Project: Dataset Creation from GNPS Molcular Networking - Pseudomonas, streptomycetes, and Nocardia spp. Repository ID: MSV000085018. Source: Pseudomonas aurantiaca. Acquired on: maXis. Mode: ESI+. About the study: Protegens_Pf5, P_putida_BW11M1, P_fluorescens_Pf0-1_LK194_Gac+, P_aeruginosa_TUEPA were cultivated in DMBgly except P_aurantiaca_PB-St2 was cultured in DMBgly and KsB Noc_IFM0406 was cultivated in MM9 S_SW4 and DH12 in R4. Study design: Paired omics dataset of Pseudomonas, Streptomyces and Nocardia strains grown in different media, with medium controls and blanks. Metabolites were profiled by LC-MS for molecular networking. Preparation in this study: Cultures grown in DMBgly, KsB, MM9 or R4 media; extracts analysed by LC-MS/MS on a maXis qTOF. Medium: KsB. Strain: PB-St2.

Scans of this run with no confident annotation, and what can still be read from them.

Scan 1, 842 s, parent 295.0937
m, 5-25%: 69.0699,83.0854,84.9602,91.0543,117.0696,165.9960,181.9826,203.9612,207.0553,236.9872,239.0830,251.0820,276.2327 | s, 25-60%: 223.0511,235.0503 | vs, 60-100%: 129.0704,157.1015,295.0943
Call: Low-mass fragments fit 157.1015 C12H13+, 129.0704 C10H9+, 117.0696 C9H9+, 91.0543 C7H7+, 83.0854 C6H11+, 69.0699 C5H9+. Often a marker: 91.0543 (benzyl or tropylium); isomers are possible.

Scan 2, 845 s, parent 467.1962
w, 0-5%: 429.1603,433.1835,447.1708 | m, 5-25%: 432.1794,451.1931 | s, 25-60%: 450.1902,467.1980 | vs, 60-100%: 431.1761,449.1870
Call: Tentative composition C29H27N2O4+.
Assigned peaks: 467.1980: precursor; 449.1870: C29H25N2O3+ loss of H2O; 431.1761: C29H23N2O2+ loss of 2 H2O

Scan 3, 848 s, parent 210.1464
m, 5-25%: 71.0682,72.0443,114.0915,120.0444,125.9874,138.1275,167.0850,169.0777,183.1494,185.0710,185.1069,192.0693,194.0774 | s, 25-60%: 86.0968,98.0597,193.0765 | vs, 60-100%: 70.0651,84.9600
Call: Low-mass fragments fit 138.1275 C9H16N+, 114.0915 C6H12NO+, 86.0968 C5H12N+, 72.0443 C3H6NO+, 70.0651 C4H8N+. Often a marker: 86.0968 (leucine or isoleucine immonium), 70.0651 (proline immonium); isomers are possible.

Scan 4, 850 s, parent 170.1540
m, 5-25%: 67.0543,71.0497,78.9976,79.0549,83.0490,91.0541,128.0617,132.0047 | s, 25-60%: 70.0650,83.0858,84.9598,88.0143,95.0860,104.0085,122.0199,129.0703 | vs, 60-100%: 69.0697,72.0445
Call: Likely formula C10H19NO ([M+H]+, ion C10H20NO+).
Assigned peaks: 95.0860: C7H11+ loss of C3H9NO; 91.0541: C7H7+ loss of C3H13NO; 83.0858: C6H11+ loss of C4H9NO; 83.0490: C5H7O+ loss of C5H13N; 79.0549: C6H7+ loss of C4H13NO; 72.0445: C3H6NO+ loss of C7H14; 71.0497: C4H7O+ loss of C6H13N; 70.0650: C4H8N+ loss of C6H12O; 69.0697: C5H9+ loss of C5H11NO; 67.0543: C5H7+ loss of C5H13NO

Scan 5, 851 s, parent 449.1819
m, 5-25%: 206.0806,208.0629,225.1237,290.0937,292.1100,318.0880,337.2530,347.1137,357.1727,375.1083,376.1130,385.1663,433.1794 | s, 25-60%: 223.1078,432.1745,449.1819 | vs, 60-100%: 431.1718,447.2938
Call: Tentative composition C24H25N4O5+.
Assigned peaks: 449.1819: precursor; 431.1718: C24H23N4O4+ loss of H2O; 385.1663: C23H21N4O2+ loss of CH2O2 + H2O; 375.1083: C20H15N4O4+ loss of C4H10O; 357.1727: C22H21N4O+ loss of C2H4O4; 347.1137: C19H15N4O3+ loss of C5H10O2; 318.0880: C18H12N3O3+ loss of C6H13NO2; 290.0937: C17H12N3O2+ loss of C7H13NO3; 225.1237: C11H17N2O3+; 223.1078: C11H15N2O3+; 208.0629: C13H8N2O+•; 206.0806: C9H10N4O2+•

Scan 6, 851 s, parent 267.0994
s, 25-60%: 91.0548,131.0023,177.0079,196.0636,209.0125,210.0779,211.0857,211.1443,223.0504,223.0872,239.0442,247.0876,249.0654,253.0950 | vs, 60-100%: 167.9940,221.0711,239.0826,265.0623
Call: Low-mass fragments fit 91.0548 C7H7+. Often a marker: 91.0548 (benzyl or tropylium); isomers are possible.

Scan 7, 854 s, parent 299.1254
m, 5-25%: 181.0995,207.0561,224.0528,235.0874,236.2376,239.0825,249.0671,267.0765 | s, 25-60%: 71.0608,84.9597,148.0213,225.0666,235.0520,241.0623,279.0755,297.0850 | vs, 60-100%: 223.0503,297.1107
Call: Low-mass fragments fit 71.0608 C3H7N2+.

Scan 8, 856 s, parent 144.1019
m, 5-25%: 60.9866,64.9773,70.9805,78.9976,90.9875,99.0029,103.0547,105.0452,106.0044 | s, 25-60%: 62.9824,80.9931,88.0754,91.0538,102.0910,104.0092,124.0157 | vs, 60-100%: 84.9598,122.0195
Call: Tentative composition C7H14NO2+. This spectrum alone may not be enough to confirm it. Some main peaks are unassigned, so the spectrum may be mixed.

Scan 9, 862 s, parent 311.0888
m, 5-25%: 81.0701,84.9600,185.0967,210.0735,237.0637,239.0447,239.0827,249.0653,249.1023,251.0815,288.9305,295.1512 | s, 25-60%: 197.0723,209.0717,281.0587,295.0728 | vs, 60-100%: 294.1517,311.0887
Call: Low-mass fragments fit 81.0701 C6H9+.

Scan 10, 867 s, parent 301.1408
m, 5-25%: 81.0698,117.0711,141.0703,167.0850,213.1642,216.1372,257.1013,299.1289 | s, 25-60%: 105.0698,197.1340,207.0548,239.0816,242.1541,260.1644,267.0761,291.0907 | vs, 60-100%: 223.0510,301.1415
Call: Tentative composition C16H22NaO4+. Some main peaks are unassigned, so the spectrum may be mixed.

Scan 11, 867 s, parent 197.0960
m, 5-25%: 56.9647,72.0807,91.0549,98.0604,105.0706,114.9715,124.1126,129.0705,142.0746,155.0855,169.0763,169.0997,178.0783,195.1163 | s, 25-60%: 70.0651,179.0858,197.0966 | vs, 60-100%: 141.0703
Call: Precursor loses H2O to 179.0858, C2H2O to 155.0855. Low-mass fragments fit 155.0855 C12H11+, 141.0703 C11H9+, 129.0705 C10H9+, 124.1126 C8H14N+, 105.0706 C8H9+, 91.0549 C7H7+, 72.0807 C4H10N+.

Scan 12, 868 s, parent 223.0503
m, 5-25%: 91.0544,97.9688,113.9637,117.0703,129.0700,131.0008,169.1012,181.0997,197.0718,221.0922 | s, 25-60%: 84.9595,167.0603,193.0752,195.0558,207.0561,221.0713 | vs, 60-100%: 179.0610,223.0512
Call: Likely formula C13H6N2O2 ([M+H]+, ion C13H7N2O2+).

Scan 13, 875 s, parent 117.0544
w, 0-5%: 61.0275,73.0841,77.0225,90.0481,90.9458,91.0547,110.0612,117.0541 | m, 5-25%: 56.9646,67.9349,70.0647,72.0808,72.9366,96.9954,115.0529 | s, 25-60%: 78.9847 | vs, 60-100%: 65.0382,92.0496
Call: Tentative composition C5H9O3+. This spectrum alone may not be enough to confirm it. Some main peaks are unassigned, so the spectrum may be mixed.

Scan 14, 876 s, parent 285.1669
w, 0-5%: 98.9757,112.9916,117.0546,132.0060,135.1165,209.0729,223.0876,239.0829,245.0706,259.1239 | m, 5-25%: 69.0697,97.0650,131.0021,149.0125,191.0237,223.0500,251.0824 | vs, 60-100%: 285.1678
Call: Low-mass fragments fit 135.1165 C10H15+, 117.0546 C5H9O3+, 69.0697 C5H9+.

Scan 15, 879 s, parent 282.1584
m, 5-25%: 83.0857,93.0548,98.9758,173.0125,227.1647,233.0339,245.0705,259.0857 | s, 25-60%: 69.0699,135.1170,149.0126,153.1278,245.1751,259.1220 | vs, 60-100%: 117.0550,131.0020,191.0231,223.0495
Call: Low-mass fragments fit 153.1278 C10H17O+, 135.1170 C10H15+, 117.0550 C5H9O3+, 93.0548 C3H9O3+, 83.0857 C6H11+, 69.0699 C5H9+.
